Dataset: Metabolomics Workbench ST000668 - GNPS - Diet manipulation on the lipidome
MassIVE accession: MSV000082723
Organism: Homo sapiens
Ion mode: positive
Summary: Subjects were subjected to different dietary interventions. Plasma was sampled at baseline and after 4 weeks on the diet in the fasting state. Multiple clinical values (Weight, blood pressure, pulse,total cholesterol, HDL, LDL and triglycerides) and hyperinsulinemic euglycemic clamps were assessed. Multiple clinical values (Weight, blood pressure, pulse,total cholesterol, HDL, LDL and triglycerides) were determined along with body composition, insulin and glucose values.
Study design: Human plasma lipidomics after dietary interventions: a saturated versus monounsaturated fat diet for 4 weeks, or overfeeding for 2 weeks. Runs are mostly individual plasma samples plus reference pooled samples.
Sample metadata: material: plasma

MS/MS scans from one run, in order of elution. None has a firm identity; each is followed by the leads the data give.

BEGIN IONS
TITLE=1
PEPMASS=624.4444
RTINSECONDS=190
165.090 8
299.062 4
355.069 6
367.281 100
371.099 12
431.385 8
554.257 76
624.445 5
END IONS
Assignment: Ion formula probably C35H62NO8+. This scan alone may not settle the call.

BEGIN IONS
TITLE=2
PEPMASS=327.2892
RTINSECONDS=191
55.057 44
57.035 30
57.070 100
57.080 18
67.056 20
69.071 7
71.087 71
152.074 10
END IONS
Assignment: Fragments with one fitting formula: 69.071 C5H9+, 57.070 C4H9+.

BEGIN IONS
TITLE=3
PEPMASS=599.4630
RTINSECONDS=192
219.174 100 C15H23O+
220.178 5
351.309 6
408.307 6
553.254 35
580.374 4
597.397 35
597.442 16
599.463 47 precursor
END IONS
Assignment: Ion formula probably C36H64NaO5+. This ion alone may not settle the call.

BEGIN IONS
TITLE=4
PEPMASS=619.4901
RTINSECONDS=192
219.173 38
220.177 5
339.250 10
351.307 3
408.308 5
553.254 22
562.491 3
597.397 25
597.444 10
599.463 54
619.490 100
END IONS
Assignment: Ion formula probably C36H68NaO6+. This ion alone may not settle the call.

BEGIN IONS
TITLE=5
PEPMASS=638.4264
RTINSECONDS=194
59.062 47
302.301 13
327.216 24
341.236 100 C22H31NO2+•
345.234 13 C24H29N2+
359.246 60
383.250 11 C18H33N5O4+•
383.277 15
401.293 28
413.262 80 C19H35N5O5+•
413.291 16 C24H37N4O2+
443.263 27 C24H35N4O4+
443.336 18 C26H43N4O2+
638.425 20 precursor
END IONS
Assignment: Ion formula probably C36H56N5O5+. This ion alone may not settle the call.

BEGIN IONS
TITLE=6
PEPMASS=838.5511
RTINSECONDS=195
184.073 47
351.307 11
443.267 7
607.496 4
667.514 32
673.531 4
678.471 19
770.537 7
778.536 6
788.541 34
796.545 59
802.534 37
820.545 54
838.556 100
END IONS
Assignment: Mass differences fit H2O to 820.545, 2 H2O to 802.534, C2H2O to 796.545.

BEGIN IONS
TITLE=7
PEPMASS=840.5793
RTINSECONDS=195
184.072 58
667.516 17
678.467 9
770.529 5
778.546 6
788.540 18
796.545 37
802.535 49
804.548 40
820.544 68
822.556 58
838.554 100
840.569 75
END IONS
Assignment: Ion formula probably C46H83NO10P+.

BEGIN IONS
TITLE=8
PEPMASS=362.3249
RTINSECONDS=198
253.252 20 C17H33O+
271.263 5 C17H35O2+ (loss of C3H9NO2)
327.290 100 C20H39O3+ (loss of H2O + NH3)
345.300 53 C20H41O4+ (loss of NH3)
END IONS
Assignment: Likely the lipid MG 17:0 (C20H40O4, [M+NH4]+).

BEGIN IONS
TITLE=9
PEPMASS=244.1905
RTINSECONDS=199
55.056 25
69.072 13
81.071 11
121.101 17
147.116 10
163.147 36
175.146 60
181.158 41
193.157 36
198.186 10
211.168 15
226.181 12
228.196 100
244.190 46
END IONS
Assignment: Ion formula C13H26NO3+; adduct and structure open.

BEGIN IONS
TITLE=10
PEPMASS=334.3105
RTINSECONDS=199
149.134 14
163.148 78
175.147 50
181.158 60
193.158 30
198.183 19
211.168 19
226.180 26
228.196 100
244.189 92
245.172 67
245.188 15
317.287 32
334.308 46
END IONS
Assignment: Ion formula C22H40NO+; adduct and structure open. This scan alone may not settle the call. Much of the strong signal is not assigned to this ion.

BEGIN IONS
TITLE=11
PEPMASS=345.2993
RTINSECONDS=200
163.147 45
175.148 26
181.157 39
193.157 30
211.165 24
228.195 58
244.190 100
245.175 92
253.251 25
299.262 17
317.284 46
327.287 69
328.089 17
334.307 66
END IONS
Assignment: Ion formula probably C20H41O4+. Much of the strong signal is not assigned to this ion.

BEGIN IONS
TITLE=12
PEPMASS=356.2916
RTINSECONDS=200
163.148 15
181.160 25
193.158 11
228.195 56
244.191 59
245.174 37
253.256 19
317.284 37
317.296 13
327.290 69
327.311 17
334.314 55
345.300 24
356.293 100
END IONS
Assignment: Ion formula C22H39NNaO+; adduct and structure open. This ion alone may not settle the call.

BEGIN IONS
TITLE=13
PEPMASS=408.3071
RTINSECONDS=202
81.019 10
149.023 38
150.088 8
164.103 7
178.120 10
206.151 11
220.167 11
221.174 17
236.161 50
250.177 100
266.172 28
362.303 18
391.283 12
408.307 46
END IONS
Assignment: Ion formula probably C24H42NO4+. This scan alone may not settle the call. Much of the strong signal is not assigned to this ion.

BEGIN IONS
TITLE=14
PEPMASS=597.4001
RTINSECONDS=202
219.174 100 C15H23O+
236.161 8 C9H22N3O4+
250.177 14 C10H24N3O4+
266.172 5 C10H24N3O5+
362.302 5 C18H40N3O4+
408.308 12 C24H42NO4+
444.378 40
562.487 4
597.401 27 precursor
END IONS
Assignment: Tentatively Cn1c(=O)n(Cc2cc(C(C)(C)C)c(O)c(C(C)(C)C)c2)c(=O)n(Cc2cc(C(C)(C)C)c(O)c(C(C)(C)C)c2)c1=O (C34H49N3O5, [M+NH4]+). This scan alone may not settle the call.
Structure candidates for C34H49N3O5 [M+NH4]+, most likely first: Cn1c(=O)n(Cc2cc(C(C)(C)C)c(O)c(C(C)(C)C)c2)c(=O)n(Cc2cc(C(C)(C)C)c(O)c(C(C)(C)C)c2)c1=O: 0.56; none of these: 0.44

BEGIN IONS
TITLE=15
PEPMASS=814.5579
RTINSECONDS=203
184.073 26 C5H15NO4P+
408.307 4
646.406 10 C33H61NO9P+
778.537 48 C44H77NO8P+ (loss of 2 H2O)
793.625 3
796.547 74 C44H79NO9P+ (loss of H2O)
814.557 100 precursor
END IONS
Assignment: Ion formula probably C44H81NO10P+. Likely class: Glycerophospholipids.

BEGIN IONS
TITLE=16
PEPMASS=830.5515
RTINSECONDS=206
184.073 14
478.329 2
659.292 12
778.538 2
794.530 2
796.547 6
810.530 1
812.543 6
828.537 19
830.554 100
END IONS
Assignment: Ion formula probably C44H81NO11P+. This scan alone may not settle the call.

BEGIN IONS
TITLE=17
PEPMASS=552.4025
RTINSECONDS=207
149.023 41 C8H5O3+
167.034 7 C8H7O4+
184.072 16 C9H12O4+•
191.068 8
209.080 9 C11H13O4+
279.160 7 C16H23O4+
284.293 44 C18H38NO+
391.281 20
413.264 100 C19H42O7P+
449.340 8 C24H50O5P+
534.388 5 C28H57NO6P+ (loss of H2O)
552.400 57 precursor
END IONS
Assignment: Tentatively the lipid LPC 20:0 or its isomer PC O-20:0 (C28H58NO7P, [M+H]+). This scan alone may not settle the call.

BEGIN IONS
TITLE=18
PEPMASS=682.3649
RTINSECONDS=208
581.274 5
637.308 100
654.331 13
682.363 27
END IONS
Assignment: Mass differences fit C2H4 to 654.331, C2H7N to 637.308.

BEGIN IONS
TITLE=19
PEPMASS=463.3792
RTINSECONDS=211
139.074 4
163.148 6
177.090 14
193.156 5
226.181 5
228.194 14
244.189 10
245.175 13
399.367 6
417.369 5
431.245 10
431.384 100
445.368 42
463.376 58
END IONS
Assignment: Ion formula C29H51O4+; adduct and structure open. This scan alone may not settle the call.

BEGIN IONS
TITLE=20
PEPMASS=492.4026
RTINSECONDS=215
102.128 34 C6H16N+
149.022 66 C8H5O3+
167.035 18 C8H7O4+
191.069 12 C11H11O3+
209.083 16
279.167 16
358.955 8
383.325 34
391.284 80 C24H39O4+
391.308 10
436.342 100 C26H46NO4+ (loss of C4H8)
436.376 10 C27H50NO3+ (loss of C3H4O)
450.352 23
478.390 33 C29H52NO4+ (loss of CH2)
END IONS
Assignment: Ion formula probably C30H54NO4+.

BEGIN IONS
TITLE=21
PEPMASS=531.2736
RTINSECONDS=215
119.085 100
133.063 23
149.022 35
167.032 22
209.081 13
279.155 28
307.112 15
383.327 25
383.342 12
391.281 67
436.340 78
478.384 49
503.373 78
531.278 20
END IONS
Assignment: Fragments with one fitting formula: 119.085 C9H11+.

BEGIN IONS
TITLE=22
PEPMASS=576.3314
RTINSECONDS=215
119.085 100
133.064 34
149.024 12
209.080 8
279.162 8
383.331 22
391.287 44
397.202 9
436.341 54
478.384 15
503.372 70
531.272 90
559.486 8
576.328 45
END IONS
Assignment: Mass differences fit C2H7N to 531.272. Fragments with one fitting formula: 119.085 C9H11+.

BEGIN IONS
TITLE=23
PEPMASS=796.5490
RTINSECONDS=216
184.073 55 C5H15NO4P+
383.332 12 C27H43O+
391.281 32 C24H39O4+
397.196 15
436.342 39 C26H46NO4+
450.334 7 C23H49NO5P+
478.389 12 C29H52NO4+
503.369 47 C31H51O5+
531.273 79 C26H44O9P+
576.331 33 C28H51NO9P+
576.488 10
589.328 29
778.537 74 C44H77NO8P+ (loss of H2O)
796.550 100 precursor
END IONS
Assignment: C44H79NO9P+; most likely C44H78NO9P as [M+H]+. No structure assigned.

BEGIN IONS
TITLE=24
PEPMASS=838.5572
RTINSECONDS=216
184.073 53 C5H15NO4P+
391.284 10 C24H39O4+
436.340 9
478.384 4
503.372 18 C31H51O5+
531.272 22 C26H44O9P+
576.331 9 C28H51NO9P+
589.324 10
589.428 5
778.536 44 C44H77NO8P+ (loss of C2H4O2)
796.549 66 C44H79NO9P+ (loss of C2H2O)
802.539 16 C46H77NO8P+ (loss of 2 H2O)
820.548 26 C46H79NO9P+ (loss of H2O)
838.557 100 precursor
END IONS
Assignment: C46H81NO10P+; most likely C46H80NO10P as [M+H]+. No structure assigned.

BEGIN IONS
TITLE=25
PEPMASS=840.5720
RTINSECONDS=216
184.073 48 C5H15NO4P+
503.370 5 C31H51O5+
531.272 10 C26H44O9P+
576.331 5 C28H51NO9P+
589.326 4
672.429 5
778.536 21 C44H77NO8P+ (loss of C2H6O2)
796.542 34
802.538 13
804.551 48 C46H79NO8P+ (loss of 2 H2O)
820.547 25
822.562 80 C46H81NO9P+ (loss of H2O)
838.555 69
840.571 100 precursor
END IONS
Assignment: Tentatively the lipid PC 38:5;O2 (C46H82NO10P, [M+H]+).

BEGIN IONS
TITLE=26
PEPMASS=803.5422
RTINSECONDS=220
149.023 85 C8H5O3+
167.033 8 C8H7O4+
191.069 5
209.080 4 C11H13O4+
279.158 7
391.283 26
413.265 100 C24H38NaO4+
803.541 29 precursor
END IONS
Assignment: Ion formula probably C48H76NaO8+.

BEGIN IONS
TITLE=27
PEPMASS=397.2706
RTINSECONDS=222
267.267 15 C18H35O+
285.278 4 C18H37O2+
298.309 35
341.304 100 C21H41O3+ (loss of HKO)
359.315 53
376.342 6
END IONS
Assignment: Tentatively the lipid MG 18:0 (C21H42O4, [M+K]+).

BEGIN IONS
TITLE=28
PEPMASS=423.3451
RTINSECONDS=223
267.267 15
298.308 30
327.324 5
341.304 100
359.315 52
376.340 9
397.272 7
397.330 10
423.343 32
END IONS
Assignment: Ranked ion formulas (unconfirmed): C26H47O4+, score 0.60. The first would be C26H46O4 as [M+H]+. Under C26H47O4+: main product ions: 397.330 C24H45O4+, 359.315 C21H43O4+, 341.304 C21H41O3+, 327.324 C21H43O2+, 267.267 C18H35O+.

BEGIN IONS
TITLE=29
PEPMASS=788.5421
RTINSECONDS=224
184.073 18 C5H15NO4P+
365.323 4
381.297 63 C23H41O4+
739.604 6
788.542 100 precursor
END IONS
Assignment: C42H79NO10P+; most likely C42H78NO10P as [M+H]+. No structure assigned. Likely class: Glycerophospholipids.
